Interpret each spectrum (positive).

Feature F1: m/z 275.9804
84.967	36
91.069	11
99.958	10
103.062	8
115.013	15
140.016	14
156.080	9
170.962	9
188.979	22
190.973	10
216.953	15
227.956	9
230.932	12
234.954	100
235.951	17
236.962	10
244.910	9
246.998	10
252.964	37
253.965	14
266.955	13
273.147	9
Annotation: Likely inorganic or metal-containing ion. This scan alone may not settle the call. Retention time: 0.7 min.

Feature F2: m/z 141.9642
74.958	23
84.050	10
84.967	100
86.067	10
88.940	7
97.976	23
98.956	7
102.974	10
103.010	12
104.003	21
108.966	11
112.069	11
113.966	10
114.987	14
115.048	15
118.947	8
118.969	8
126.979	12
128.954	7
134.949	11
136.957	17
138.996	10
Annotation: Likely inorganic or metal-containing ion. This scan alone may not settle the call. Retention time: 0.7 min.

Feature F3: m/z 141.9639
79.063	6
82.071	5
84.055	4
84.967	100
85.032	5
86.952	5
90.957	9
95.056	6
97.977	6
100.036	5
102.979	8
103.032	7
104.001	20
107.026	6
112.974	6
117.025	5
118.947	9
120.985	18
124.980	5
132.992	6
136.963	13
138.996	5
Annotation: Likely inorganic or metal-containing ion. This scan alone may not settle the call. Retention time: 0.7 min.

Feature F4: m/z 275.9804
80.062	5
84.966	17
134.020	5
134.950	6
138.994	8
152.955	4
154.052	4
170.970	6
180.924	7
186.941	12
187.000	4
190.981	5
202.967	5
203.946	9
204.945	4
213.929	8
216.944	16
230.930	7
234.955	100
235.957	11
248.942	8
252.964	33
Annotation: Likely inorganic or metal-containing ion. This scan alone may not settle the call. Retention time: 0.8 min.

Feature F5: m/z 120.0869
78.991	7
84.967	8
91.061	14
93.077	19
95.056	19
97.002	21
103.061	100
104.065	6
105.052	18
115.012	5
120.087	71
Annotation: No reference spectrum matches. No confident formula. Mass differences fit NH3 to 103.061, HCN to 93.077. Retention time: 0.8 min.

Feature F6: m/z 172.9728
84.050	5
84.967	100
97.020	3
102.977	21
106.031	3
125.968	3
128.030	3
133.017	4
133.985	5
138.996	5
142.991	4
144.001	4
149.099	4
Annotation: Likely inorganic or metal-containing ion. Retention time: 0.8 min.

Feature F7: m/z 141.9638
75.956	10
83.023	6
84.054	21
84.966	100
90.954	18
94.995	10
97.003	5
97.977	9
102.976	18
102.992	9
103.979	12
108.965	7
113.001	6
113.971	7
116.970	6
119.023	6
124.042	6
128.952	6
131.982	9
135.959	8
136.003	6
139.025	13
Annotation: Likely inorganic or metal-containing ion. This scan alone may not settle the call. Retention time: 0.7 min.

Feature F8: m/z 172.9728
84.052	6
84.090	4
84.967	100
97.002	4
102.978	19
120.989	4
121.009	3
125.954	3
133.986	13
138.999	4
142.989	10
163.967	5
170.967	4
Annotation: Likely inorganic or metal-containing ion. Retention time: 0.7 min.

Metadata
MS platform: impact
Run type: pooled QC
Method: aqueous extract, LC-MS positive
Project: Leishmania major ear infection Apr 2017
Tags: cutaneous leishmaniasis, ear
